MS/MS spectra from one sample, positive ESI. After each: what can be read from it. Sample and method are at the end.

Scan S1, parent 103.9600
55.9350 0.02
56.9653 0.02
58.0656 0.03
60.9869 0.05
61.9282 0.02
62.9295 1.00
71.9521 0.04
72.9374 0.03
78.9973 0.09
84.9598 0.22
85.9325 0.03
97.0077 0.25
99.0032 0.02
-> Likely inorganic or metal-containing ion. Eluted at 12.3 min.

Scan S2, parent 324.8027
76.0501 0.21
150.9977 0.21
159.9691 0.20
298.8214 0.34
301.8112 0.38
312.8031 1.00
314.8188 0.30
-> Likely inorganic or metal-containing ion. Eluted at 12.3 min.

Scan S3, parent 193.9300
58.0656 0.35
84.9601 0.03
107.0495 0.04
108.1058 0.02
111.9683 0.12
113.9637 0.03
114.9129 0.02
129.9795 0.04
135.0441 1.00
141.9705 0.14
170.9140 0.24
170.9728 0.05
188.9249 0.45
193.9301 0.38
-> Likely inorganic or metal-containing ion. A better scan would help confirm this. Eluted at 12.3 min.

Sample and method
Sample origin: Mus musculus
Instrument: Q Exactive
Preparation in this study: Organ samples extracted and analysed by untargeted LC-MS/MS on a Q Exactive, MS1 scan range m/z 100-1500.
Sex: female
Material: heart
Data set: ABX 3D Mouse Plates 22-28
